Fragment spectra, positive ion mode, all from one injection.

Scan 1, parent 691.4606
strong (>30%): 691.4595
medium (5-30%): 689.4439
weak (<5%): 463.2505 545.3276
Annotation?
The ion is C34H68NaO12+. This ion alone may not settle the call. Observed at 1098 s.

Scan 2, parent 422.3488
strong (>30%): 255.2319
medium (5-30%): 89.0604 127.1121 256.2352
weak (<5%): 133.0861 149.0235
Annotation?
Best ion formula, uncertain: C22H48NO6+. Much of the strong signal is not assigned to this ion. Observed at 1128 s.

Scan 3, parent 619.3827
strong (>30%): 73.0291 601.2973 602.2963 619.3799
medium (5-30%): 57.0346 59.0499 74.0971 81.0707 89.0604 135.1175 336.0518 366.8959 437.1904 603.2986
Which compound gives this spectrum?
By mass alone: 135.1175 C10H15+, 89.0604 C4H9O2+, 81.0707 C6H9+, 74.0971 C4H12N+, 73.0291 C3H5O2+, 59.0499 C3H7O+, 57.0346 C3H5O+. Formula: undetermined. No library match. Observed at 1116 s.

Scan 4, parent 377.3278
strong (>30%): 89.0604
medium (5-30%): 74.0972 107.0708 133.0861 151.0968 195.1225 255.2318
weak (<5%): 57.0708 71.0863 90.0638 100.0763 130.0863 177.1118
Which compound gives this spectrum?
[M+H]+ of C21H44O5; a weak lead is 2-[2-[2-(2-tridecoxyethoxy)ethoxy]ethoxy]ethanol, CCCCCCCCCCCCCOCCOCCOCCOCCO or something close to it. Class: Organooxygen compounds. Observed at 1137 s.
Annotated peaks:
  57.0708 C4H9+
  107.0708 C4H11O3+
  151.0968 C6H15O4+
Structure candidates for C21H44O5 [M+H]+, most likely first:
  2-[2-[2-(2-tridecoxyethoxy)ethoxy]ethoxy]ethanol, CCCCCCCCCCCCCOCCOCCOCCOCCO 0.58
  none of these 0.42

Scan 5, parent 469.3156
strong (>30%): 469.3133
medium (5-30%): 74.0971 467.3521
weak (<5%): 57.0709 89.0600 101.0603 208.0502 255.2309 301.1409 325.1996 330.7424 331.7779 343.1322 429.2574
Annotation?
By mass alone: 101.0603 C5H9O2+, 89.0600 C4H9O2+, 74.0971 C4H12N+. Formula: undetermined. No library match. Observed at 1142 s.

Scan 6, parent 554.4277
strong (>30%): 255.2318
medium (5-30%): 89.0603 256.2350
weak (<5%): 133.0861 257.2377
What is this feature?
Likely CCCCCCCCCCCCCC(=O)OCCOCCOCCOCCOCCOCCOCCO or a close isomer (C28H56O9, [M+NH4]+). Class: Fatty Acyls. Observed at 1122 s.
Annotated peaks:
  89.0603 C4H9O2+
  255.2318 C16H31O2+
Structure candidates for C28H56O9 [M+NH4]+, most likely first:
  CCCCCCCCCCCCCC(=O)OCCOCCOCCOCCOCCOCCOCCO 0.74
  none of these 0.26

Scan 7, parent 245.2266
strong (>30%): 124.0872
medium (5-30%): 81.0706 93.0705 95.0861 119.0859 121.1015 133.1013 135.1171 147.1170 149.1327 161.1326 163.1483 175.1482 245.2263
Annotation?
The ion is C18H29+. Observed at 1106 s.

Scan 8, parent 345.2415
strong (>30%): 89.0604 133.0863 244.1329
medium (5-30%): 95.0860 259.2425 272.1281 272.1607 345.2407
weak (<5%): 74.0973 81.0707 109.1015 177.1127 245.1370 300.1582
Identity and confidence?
By mass alone: 95.0860 C7H11+, 89.0604 C4H9O2+. Possible markers: 89.0604 (polyethylene glycol unit). Formula: undetermined. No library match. Observed at 1142 s.

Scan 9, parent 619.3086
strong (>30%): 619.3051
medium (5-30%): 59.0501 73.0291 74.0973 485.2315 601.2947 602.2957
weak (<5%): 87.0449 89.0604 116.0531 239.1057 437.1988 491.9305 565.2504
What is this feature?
By mass alone: 89.0604 C4H9O2+, 87.0449 C4H7O2+, 74.0973 C4H12N+, 73.0291 C3H5O2+, 59.0501 C3H7O+. Possible markers: 89.0604 (polyethylene glycol unit). Formula: undetermined. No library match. Observed at 1133 s.

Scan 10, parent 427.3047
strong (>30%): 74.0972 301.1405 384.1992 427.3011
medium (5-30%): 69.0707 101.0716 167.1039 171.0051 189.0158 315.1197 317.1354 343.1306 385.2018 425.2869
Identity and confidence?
By mass alone: 101.0716 C4H9N2O+, 74.0972 C4H12N+, 69.0707 C5H9+. Formula: undetermined. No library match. Observed at 1136 s.

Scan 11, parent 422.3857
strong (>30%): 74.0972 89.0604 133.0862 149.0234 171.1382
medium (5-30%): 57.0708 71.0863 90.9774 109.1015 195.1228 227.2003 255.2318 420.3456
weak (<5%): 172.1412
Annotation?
By mass alone: 109.1015 C8H13+, 89.0604 C4H9O2+, 74.0972 C4H12N+, 71.0863 C5H11+, 57.0708 C4H9+. Possible markers: 89.0604 (polyethylene glycol unit). Formula: undetermined. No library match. Observed at 1139 s.

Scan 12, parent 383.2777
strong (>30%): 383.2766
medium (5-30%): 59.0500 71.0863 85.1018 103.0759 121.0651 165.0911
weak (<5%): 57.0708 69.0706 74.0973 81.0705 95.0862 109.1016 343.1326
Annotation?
By mass alone: 109.1016 C8H13+, 103.0759 C5H11O2+, 95.0862 C7H11+, 85.1018 C6H13+, 81.0705 C6H9+, 74.0973 C4H12N+, 71.0863 C5H11+, 69.0706 C5H9+, 59.0500 C3H7O+, 57.0708 C4H9+. Formula: undetermined. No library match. Observed at 1129 s.

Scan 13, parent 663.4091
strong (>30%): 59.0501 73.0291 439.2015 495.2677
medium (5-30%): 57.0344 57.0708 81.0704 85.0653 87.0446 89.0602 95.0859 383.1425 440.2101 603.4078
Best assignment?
[M+K]+ of C32H64O11; a weak lead is CCCCCCCCCCCCCC(=O)OCCOCCOCCOCCOCCOCCOCCOCCOCCO or something close to it. Class: Fatty Acyls. This ion alone may not settle the call. Observed at 1110 s.
Annotated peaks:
  57.0344 C3H5O+
  57.0708 C4H9+
  59.0501 C3H7O+
  73.0291 C3H5O2+
  81.0704 C6H9+
  85.0653 C5H9O+
  87.0446 C4H7O2+
  89.0602 C4H9O2+
  95.0859 C7H11+

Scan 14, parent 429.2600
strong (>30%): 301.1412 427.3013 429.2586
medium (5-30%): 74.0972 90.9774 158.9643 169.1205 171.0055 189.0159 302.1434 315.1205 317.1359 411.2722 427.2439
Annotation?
By mass alone: 74.0972 C4H12N+. Formula: undetermined. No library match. Observed at 1135 s.

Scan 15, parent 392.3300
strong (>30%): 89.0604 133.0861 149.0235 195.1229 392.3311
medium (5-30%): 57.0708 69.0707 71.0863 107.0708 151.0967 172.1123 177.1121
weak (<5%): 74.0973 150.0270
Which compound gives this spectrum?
By mass alone: 172.1123 C12H14N+, 107.0708 C4H11O3+, 89.0604 C4H9O2+, 71.0863 C5H11+, 69.0707 C5H9+, 57.0708 C4H9+. Possible markers: 89.0604 (polyethylene glycol unit). Formula: undetermined. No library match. Observed at 1143 s.

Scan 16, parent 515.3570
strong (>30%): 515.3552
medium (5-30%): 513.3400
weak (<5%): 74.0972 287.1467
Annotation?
Best ion formula, uncertain: C26H52NaO8+. This ion alone may not settle the call. Observed at 1129 s.

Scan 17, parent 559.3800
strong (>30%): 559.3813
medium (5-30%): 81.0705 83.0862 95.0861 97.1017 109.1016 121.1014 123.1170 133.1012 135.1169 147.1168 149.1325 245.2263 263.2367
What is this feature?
By mass alone: 149.1325 C11H17+, 147.1168 C11H15+, 135.1169 C10H15+, 123.1170 C9H15+, 121.1014 C9H13+, 109.1016 C8H13+, 97.1017 C7H13+, 95.0861 C7H11+, 83.0862 C6H11+, 81.0705 C6H9+. Formula: undetermined. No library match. Observed at 1110 s.

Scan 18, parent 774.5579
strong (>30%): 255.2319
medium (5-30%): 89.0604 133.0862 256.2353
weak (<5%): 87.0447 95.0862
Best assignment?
Likely CCCCCCCCCCCCCC(=O)OCCOCCOCCOCCOCCOCCOCCOCCOCCOCCOCCOCCO or a close isomer (C38H76O14, [M+NH4]+). Observed at 1098 s.
Annotated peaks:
  89.0604 C4H9O2+
  255.2319 C16H31O2+
Structure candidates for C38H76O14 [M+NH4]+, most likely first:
  CCCCCCCCCCCCCC(=O)OCCOCCOCCOCCOCCOCCOCCOCCOCCOCCOCCOCCO 0.71
  none of these 0.29

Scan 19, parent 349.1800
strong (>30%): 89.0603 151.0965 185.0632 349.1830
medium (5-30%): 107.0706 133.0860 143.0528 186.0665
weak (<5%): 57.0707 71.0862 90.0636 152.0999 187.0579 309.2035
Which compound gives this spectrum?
By mass alone: 107.0706 C4H11O3+, 89.0603 C4H9O2+. Possible markers: 89.0603 (polyethylene glycol unit). Formula candidates: C15H29N2O5S+, score 0.19. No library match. Observed at 1140 s.

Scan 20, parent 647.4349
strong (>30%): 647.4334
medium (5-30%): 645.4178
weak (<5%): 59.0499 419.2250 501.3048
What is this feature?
The ion is C32H64NaO11+. This ion alone may not settle the call. Observed at 1101 s.

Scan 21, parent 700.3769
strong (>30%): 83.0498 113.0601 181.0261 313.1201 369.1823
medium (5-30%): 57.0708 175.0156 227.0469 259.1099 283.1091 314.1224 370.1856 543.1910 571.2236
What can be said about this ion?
By mass alone: 83.0498 C5H7O+, 57.0708 C4H9+. Formula: undetermined. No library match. Observed at 1133 s.

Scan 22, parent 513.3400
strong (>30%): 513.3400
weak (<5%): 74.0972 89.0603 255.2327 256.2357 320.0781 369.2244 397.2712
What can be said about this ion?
Best ion formula, uncertain: C26H50NaO8+. This ion alone may not settle the call. Observed at 1131 s.

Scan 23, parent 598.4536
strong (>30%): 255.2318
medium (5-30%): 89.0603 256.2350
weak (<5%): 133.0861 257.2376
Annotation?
Likely CCCCCCCCCCCCCC(=O)OCCOCCOCCOCCOCCOCCOCCOCCO or a close isomer (C30H60O10, [M+NH4]+). Class: Fatty Acyls. Observed at 1117 s.
Annotated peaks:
  89.0603 C4H9O2+
  255.2318 C16H31O2+
Structure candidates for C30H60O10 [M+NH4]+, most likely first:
  CCCCCCCCCCCCCC(=O)OCCOCCOCCOCCOCCOCCOCCOCCO 0.74
  none of these 0.26

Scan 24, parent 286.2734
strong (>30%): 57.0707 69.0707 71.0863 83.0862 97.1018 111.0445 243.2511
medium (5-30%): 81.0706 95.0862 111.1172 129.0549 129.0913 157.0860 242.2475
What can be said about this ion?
Best ion formula, uncertain: C17H36NO2+. Observed at 1112 s.
Annotated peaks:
  57.0707 C4H9+
  69.0707 C5H9+
  71.0863 C5H11+
  81.0706 C6H9+
  83.0862 C6H11+
  95.0862 C7H11+ (C10H25NO2 lost)
  97.1018 C7H13+ (C10H23NO2 lost)
  111.1172 C8H15+ (C9H21NO2 lost)
  129.0913 C7H13O2+ (C10H23N lost)

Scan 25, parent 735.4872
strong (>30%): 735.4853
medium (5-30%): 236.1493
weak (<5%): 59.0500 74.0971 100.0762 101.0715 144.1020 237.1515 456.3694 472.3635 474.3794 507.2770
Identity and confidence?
The ion is C36H72NaO13+. This ion alone may not settle the call. Observed at 1096 s.

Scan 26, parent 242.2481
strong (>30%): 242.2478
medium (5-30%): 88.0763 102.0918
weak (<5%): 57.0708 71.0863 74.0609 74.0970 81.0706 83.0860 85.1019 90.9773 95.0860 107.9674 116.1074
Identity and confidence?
[M+H]+ of C15H31NO; a weak lead is Pentadecanamide, CCCCCCCCCCCCCCC(N)=O or something close to it. Class: Fatty Acyls. Observed at 1113 s.
Annotated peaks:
  57.0708 C4H9+ (C11H23NO lost)
  71.0863 C5H11+ (C10H21NO lost)
  74.0609 C3H8NO+ (C12H24 lost)
  74.0970 C4H12N+ (C11H20O lost)
  81.0706 C6H9+ (C9H23NO lost)
  83.0860 C6H11+ (C9H21NO lost)
  85.1019 C6H13+ (C9H19NO lost)
  88.0763 C4H10NO+ (C11H22 lost)
  95.0860 C7H11+ (C8H21NO lost)
  102.0918 C5H12NO+ (C10H20 lost)
  116.1074 C6H14NO+ (C9H18 lost)
  242.2478 precursor
Structure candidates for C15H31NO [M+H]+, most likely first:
  Pentadecanamide, CCCCCCCCCCCCCCC(N)=O 0.58
  none of these 0.42

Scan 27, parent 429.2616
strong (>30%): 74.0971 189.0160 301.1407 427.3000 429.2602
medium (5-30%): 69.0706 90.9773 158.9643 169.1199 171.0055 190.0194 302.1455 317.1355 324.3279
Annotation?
Likely formula C24H38O5 ([M+Na]+, ion C24H38NaO5+). Observed at 1108 s.

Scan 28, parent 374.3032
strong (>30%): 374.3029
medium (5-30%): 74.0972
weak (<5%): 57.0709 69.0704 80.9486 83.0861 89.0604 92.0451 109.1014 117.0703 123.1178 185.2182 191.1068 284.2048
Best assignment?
By mass alone: 123.1178 C9H15+, 89.0604 C4H9O2+, 74.0972 C4H12N+, 57.0709 C4H9+. Formula: undetermined. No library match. Observed at 1125 s.

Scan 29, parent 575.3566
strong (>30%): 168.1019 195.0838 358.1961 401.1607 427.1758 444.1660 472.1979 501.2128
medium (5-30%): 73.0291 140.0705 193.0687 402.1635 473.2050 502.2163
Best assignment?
Best ion formula, uncertain: C28H56KO9+. This ion alone may not settle the call. Much of the strong signal is not assigned to this ion. Observed at 1120 s.

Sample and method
Species: Theonella swinhoei
Instrument: Q Exactive
Strain: yellow chemotype
Data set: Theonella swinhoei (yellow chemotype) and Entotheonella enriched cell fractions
